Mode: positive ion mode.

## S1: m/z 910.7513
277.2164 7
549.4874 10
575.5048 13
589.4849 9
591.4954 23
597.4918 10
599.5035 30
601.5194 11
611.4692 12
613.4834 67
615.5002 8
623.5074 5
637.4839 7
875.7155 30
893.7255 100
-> Ion C57H100NO7+, likely [M+NH4]+ of C57H96O7; structure open. Likely class: Glycerolipids. Retention time: 539 s.
Assigned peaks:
  893.7255 C57H97O7+ loss of NH3
  875.7155 C57H95O6+ loss of H2O + NH3
  637.4839 C41H65O5+
  623.5074 C41H67O4+
  615.5002 C39H67O5+
  613.4834 C39H65O5+
  611.4692 C39H63O5+
  601.5194 C39H69O4+
  599.5035 C39H67O4+
  597.4918 C39H65O4+
  591.4954 C37H67O5+
  589.4849 C37H65O5+
  575.5048 C37H67O4+
  549.4874 C35H65O4+
  277.2164 C18H29O2+

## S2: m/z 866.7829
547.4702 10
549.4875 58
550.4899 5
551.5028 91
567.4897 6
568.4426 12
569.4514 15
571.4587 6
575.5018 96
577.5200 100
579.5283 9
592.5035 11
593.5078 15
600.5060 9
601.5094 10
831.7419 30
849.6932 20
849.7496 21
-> Ion C53H104NO7+, likely [M+NH4]+ of C53H100O7; structure open. Likely class: Glycerolipids. Retention time: 564 s.
Assigned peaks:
  849.7496 C53H101O7+ loss of NH3
  831.7419 C53H99O6+ loss of H2O + NH3
  592.5035 C37H68O5+•
  577.5200 C37H69O4+
  571.4587 C33H63O7+
  551.5028 C35H67O4+
  549.4875 C35H65O4+

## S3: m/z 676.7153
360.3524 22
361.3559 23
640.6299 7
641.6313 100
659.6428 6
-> Reads as inorganic or metal-containing ion. Retention time: 553 s.

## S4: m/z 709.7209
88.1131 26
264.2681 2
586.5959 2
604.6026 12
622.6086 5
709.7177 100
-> Fragments with one fitting formula: 88.1131 C5H14N+. Tentative formulas, best first: C45H93N2O3+, score 0.20. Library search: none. Retention time: 506 s.

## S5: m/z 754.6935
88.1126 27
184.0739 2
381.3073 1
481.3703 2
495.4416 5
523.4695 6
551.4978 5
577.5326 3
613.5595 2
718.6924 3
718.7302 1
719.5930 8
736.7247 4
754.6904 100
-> The ion is C46H92NO6+. Likely class: Glycerolipids. A better scan would help confirm this. Retention time: 546 s.
Assigned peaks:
  754.6904 C46H92NO6+ precursor
  523.4695 C33H63O4+
  495.4416 C31H59O4+

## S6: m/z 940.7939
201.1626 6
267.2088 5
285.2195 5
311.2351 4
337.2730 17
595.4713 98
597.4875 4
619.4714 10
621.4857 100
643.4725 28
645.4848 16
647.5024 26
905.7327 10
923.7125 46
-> Best ion formula, uncertain: C59H106NO7+. A better scan would help confirm this. Retention time: 570 s.

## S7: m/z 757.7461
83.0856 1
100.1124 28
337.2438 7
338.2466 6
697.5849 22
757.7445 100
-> Fragments with one fitting formula: 100.1124 C6H14N+, 83.0856 C6H11+. No formula scored well. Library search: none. Retention time: 555 s.

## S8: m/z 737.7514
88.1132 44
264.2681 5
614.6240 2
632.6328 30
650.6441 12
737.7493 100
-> Fragments with one fitting formula: 88.1132 C5H14N+. Tentative formulas, best first: C47H97N2O3+, score 0.40. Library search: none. Retention time: 531 s.

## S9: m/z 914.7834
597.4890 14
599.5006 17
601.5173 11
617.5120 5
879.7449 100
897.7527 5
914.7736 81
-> Precursor loses H2O + NH3 to 879.7449. No formula scored well. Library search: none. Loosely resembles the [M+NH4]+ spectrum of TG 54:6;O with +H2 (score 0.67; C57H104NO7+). Retention time: 542 s.

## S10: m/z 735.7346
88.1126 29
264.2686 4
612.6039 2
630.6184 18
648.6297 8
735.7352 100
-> Fragments with one fitting formula: 88.1126 C5H14N+. Tentative formulas, best first: C47H95N2O3+, score 0.11. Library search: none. Retention time: 506 s.

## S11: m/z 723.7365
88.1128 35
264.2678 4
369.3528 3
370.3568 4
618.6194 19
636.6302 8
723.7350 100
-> Fragments with one fitting formula: 88.1128 C5H14N+. Tentative formulas, best first: C46H95N2O3+, score 0.41. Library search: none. Retention time: 518 s.

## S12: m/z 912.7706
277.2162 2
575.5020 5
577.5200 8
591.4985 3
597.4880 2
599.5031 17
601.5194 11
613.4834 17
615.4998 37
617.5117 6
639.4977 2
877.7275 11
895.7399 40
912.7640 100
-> Best ion formula, uncertain: C57H102NO7+. Retention time: 549 s.
Assigned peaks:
  912.7640 C57H102NO7+ precursor
  895.7399 C57H99O7+ loss of NH3
  877.7275 C57H97O6+ loss of H2O + NH3
  639.4977 C41H67O5+
  617.5117 C39H69O5+
  615.4998 C39H67O5+
  613.4834 C39H65O5+
  601.5194 C39H69O4+
  599.5031 C39H67O4+
  597.4880 C39H65O4+
  591.4985 C37H67O5+
  577.5200 C37H69O4+
  575.5020 C37H67O4+
  277.2162 C18H29O2+

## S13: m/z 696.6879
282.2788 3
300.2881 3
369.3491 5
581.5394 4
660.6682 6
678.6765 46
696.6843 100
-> Tentatively the lipid Cer 44:0;O3 (C44H89NO4, [M+H]+). Retention time: 543 s.
Assigned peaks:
  696.6843 C44H90NO4+ precursor
  678.6765 C44H88NO3+ loss of H2O
  660.6682 C44H86NO2+ loss of 2 H2O
  300.2881 C18H38NO2+
  282.2788 C18H36NO+

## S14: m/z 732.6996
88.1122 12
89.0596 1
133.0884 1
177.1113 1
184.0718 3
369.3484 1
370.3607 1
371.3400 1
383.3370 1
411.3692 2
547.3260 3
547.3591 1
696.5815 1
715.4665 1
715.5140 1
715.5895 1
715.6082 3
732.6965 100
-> Fragments with one fitting formula: 89.0596 C4H9O2+, 88.1122 C5H14N+. No formula scored well. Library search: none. Retention time: 546 s.

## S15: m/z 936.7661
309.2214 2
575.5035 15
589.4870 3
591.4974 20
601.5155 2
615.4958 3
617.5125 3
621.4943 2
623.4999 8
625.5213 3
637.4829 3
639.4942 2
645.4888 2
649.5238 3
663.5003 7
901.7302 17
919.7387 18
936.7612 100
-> Best ion formula, uncertain: C59H102NO7+. Retention time: 547 s.
Assigned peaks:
  936.7612 C59H102NO7+ precursor
  919.7387 C59H99O7+ loss of NH3
  901.7302 C59H97O6+ loss of H2O + NH3
  663.5003 C43H67O5+
  649.5238 C43H69O4+
  637.4829 C41H65O5+
  625.5213 C41H69O4+
  623.4999 C41H67O4+
  617.5125 C39H69O5+
  615.4958 C39H67O5+
  601.5155 C39H69O4+
  591.4974 C37H67O5+
  575.5035 C37H67O4+
  309.2214 C22H29O+

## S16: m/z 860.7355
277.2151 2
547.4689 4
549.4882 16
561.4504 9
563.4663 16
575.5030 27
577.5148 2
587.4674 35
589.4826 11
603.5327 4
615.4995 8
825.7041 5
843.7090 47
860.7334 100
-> Best ion formula, uncertain: C53H98NO7+. Retention time: 544 s.
Assigned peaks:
  860.7334 C53H98NO7+ precursor
  843.7090 C53H95O7+ loss of NH3
  615.4995 C39H67O5+
  603.5327 C39H71O4+
  589.4826 C37H65O5+
  587.4674 C37H63O5+
  575.5030 C37H67O4+
  563.4663 C35H63O5+
  561.4504 C35H61O5+
  549.4882 C35H65O4+
  547.4689 C35H63O4+
  277.2151 C18H29O2+

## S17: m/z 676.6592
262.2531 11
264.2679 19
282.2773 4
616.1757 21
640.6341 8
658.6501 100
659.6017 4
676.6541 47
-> Tentatively the lipid Cer 44:2;O2 (C44H85NO3, [M+H]+). Retention time: 536 s.
Assigned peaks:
  676.6541 C44H86NO3+ precursor
  658.6501 C44H84NO2+ loss of H2O
  264.2679 C18H34N+
  262.2531 C18H32N+

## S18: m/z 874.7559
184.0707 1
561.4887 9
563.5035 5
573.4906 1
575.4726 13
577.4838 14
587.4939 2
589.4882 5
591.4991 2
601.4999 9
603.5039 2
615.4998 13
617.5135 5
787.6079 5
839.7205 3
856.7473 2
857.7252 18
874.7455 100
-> Best ion formula, uncertain: C54H100NO7+. Likely class: Glycerolipids. Retention time: 552 s.
Assigned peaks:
  874.7455 C54H100NO7+ precursor
  857.7252 C54H97O7+ loss of NH3
  617.5135 C39H69O5+
  615.4998 C39H67O5+
  591.4991 C37H67O5+
  587.4939 C37H65NO4+•
  577.4838 C36H65O5+
  573.4906 C37H65O4+
  563.5035 C36H67O4+
  561.4887 C36H65O4+

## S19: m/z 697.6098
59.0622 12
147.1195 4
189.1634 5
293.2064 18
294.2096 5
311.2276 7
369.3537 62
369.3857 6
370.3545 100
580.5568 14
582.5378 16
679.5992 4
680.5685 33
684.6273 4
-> Reads as inorganic or metal-containing ion. A better scan would help confirm this. Retention time: 523 s.

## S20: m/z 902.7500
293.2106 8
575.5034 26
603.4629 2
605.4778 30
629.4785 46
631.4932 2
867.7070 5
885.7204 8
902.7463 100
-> Best ion formula, uncertain: C55H100NO8+. Retention time: 522 s.
Assigned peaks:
  902.7463 C55H100NO8+ precursor
  885.7204 C55H97O8+ loss of NH3
  867.7070 C55H95O7+ loss of H2O + NH3
  631.4932 C39H67O6+
  629.4785 C39H65O6+
  605.4778 C37H65O6+
  603.4629 C37H63O6+
  575.5034 C37H67O4+
  293.2106 C18H29O3+

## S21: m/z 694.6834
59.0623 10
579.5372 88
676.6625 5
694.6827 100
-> Reads as inorganic or metal-containing ion. Retention time: 521 s.

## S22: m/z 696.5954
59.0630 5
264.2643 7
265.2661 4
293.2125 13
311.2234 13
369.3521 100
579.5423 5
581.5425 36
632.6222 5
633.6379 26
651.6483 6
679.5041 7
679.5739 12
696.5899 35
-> Best ion formula, uncertain: C45H78NO4+. The call may need more than this one scan. Retention time: 528 s.
Assigned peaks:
  696.5899 C45H78NO4+ precursor
  369.3521 C27H45+
  311.2234 C18H31O4+
  293.2125 C18H29O3+

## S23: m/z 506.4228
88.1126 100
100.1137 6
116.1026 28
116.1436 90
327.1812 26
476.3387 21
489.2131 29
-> Fragments with one fitting formula: 116.1436 C7H18N+, 88.1126 C5H14N+. Tentative formulas, best first: C31H56NO4+, score 0.32. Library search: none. Retention time: 505 s.

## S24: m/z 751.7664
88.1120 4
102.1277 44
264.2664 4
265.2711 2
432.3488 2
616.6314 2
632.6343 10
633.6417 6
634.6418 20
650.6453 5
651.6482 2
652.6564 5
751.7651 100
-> Fragments with one fitting formula: 102.1277 C6H16N+, 88.1120 C5H14N+. Tentative formulas, best first: C48H99N2O3+, score 0.31. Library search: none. Retention time: 533 s.

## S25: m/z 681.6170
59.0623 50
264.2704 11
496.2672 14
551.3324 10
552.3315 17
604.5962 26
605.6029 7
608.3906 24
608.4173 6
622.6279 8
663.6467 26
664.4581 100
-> The ion is C41H81N2O5+. Another ion of the same compound would help confirm this. Retention time: 506 s.

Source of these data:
Species: Rattus norvegicus
Strain: low responder to training (LRT)
Material: plasma
Method: RP LC-QTOF
Treatment: untrained control
Time: 106 week of age
Sex: Female
Dataset: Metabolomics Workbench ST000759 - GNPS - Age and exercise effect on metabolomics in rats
